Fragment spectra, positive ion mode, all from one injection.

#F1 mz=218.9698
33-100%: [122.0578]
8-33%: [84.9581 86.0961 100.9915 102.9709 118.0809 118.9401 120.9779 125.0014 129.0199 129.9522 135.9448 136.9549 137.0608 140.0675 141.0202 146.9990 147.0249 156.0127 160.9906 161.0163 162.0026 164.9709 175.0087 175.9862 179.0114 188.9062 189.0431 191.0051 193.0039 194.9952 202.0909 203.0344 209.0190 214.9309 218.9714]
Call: Formula: undetermined. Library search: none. Eluted at 1.4 min.

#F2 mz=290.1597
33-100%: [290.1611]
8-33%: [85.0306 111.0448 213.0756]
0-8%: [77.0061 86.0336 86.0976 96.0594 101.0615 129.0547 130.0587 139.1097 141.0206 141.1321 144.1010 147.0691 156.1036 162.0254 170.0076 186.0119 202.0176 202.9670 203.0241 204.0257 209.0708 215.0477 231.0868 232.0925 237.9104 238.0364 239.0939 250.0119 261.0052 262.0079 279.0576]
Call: Likely formula C13H23NO6 ([M+H]+, ion C13H24NO6+). Eluted at 2.0 min.

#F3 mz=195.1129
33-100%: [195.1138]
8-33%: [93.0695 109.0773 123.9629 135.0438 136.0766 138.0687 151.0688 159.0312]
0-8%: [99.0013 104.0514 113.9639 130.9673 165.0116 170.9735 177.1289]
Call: Likely formula C10H14N2O2 ([M+H]+, ion C10H15N2O2+). Eluted at 2.3 min.

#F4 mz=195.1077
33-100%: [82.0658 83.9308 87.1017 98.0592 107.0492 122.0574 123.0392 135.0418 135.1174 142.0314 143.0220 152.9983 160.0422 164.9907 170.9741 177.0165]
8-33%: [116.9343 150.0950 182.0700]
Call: Possibly a dimer of the ion at 98.0592. By mass alone: 135.1174 C10H15+. Formula: undetermined. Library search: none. Eluted at 2.3 min.

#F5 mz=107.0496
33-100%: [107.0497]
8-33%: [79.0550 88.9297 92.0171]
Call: Tentative composition C7H7O+. Eluted at 2.4 min.

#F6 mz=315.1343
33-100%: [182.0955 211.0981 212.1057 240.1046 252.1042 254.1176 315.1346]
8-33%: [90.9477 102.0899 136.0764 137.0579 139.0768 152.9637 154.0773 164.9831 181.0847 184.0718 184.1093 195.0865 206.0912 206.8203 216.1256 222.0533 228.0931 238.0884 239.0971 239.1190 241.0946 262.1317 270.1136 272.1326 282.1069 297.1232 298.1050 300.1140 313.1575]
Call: Likely formula C17H18N2O4 ([M+H]+, ion C17H19N2O4+). Eluted at 2.5 min.

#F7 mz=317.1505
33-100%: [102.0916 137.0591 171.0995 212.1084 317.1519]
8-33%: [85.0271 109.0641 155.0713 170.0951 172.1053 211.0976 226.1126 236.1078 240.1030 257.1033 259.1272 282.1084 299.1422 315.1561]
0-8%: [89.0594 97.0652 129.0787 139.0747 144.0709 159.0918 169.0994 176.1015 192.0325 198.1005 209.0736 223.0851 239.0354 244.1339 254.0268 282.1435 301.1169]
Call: By mass alone: 159.0918 C10H11N2+, 155.0713 C8H11O3+, 89.0594 C4H9O2+. Formula: undetermined. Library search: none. Eluted at 2.5 min.

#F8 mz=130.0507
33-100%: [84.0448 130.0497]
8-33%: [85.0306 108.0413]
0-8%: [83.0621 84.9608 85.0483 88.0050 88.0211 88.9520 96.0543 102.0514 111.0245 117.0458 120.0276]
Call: Ion formula C5H8NO3+; adduct and structure open. May be an in-source fragment. Eluted at 2.6 min.

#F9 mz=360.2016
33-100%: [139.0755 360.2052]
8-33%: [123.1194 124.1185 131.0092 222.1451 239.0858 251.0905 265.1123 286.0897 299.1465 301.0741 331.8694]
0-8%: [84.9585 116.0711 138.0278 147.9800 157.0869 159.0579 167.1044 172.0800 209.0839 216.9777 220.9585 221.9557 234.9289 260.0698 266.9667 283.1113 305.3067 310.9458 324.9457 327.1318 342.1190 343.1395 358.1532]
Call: By mass alone: 157.0869 C8H13O3+, 116.0711 C5H10NO2+. Formula: undetermined. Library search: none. Eluted at 2.7 min.

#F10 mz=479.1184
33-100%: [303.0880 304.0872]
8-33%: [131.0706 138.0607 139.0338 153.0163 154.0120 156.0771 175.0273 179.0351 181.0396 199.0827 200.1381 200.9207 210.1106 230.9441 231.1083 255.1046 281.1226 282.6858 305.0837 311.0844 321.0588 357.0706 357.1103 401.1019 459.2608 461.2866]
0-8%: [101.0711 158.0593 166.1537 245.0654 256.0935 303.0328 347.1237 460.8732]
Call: Losses from the precursor: C6H8O6 to 303.0880. By mass alone: 156.0771 C6H10N3O2+, 101.0711 C4H9N2O+. Formula: undetermined. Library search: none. Eluted at 3.0 min.

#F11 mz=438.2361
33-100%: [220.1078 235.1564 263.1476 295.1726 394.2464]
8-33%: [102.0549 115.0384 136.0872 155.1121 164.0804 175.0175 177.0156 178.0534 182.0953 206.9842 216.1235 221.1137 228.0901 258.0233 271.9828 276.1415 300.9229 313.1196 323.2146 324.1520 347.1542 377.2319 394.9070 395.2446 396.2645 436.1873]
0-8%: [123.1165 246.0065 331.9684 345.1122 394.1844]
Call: Losses from the precursor: CO2 to 394.2464, C8H13NO5 to 235.1564. By mass alone: 136.0872 C7H10N3+, 102.0549 C4H8NO2+. Formula: undetermined. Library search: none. Eluted at 3.0 min.

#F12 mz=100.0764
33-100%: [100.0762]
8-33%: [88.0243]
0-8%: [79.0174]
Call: Tentative composition C5H10NO+. This scan alone may not settle the call. Eluted at 3.1 min.

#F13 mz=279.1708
33-100%: [84.0445 [C4H6NO+] 86.0964 [C5H12N+] 120.0810 [C8H10N+] 144.0679 [C9H8N2+•]]
8-33%: [81.0037 84.0824 105.9340 123.0800 [C8H11O+] 123.1172 [C9H15+] 124.0874 135.0764 [C4H11N2O3+] 143.0696 149.0249 [C8H5O3+] 156.0106 157.0147 158.0102 166.0844 170.0853 171.0128 174.0523 175.0058 186.0359 186.1019 200.8170 203.9997 221.0673 222.1166 222.9977 231.0581 237.1515 237.9079 240.8979 257.1424 261.1138 262.1067 279.1729 [precursor]]
Call: Likely formula C15H22N2O3 ([M+H]+, ion C15H23N2O3+). Confidence 0.86. Eluted at 3.1 min.
Chance of each structure for C15H22N2O3 [M+H]+: tolycaine, CCN(CC)CC(=O)Nc1c(C)cccc1C(=O)OC: 0.09; H-Leu-Phe-OH, CC(C)CC(N)C(=O)NC(Cc1ccccc1)C(=O)O: 0.07; H-Ile-Phe, CCC(C)C(N)C(=O)NC(Cc1ccccc1)C(=O)O: 0.05; not listed: 0.79

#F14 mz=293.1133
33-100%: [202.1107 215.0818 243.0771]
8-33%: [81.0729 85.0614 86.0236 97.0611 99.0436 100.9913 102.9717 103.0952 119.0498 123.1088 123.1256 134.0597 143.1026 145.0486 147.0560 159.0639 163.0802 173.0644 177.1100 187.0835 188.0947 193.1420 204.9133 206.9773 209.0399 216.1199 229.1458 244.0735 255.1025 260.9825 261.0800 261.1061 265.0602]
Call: Tentative composition C14H17N2O5+. This scan alone may not settle the call. Eluted at 3.2 min.

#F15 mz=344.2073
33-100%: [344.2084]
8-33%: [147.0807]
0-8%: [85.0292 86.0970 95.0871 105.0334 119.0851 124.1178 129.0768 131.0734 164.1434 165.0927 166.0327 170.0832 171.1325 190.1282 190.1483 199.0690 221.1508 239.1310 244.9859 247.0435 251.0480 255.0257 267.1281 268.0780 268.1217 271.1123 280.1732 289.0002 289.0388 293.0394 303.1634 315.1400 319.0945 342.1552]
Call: Tentative composition C17H30NO6+. This spectrum alone may not be enough to confirm it. Eluted at 3.3 min.

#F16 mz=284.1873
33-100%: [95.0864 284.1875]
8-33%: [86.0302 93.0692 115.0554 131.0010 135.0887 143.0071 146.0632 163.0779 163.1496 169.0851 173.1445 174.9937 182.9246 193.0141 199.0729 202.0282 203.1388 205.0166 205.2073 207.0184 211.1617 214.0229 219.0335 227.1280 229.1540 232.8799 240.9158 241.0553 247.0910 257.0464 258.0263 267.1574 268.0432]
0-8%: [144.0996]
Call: Tentative composition C15H26NO4+. This scan alone may not settle the call. Some main peaks are unassigned, so the spectrum may be mixed. Eluted at 3.3 min.

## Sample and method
Source: Homo sapiens
MS platform: maXis 4G
Preparation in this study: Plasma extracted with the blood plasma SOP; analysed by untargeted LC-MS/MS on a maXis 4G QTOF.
Clinical group: healthy
Material: blood plasma
Title: Nobel twin study blood plasma
Accession: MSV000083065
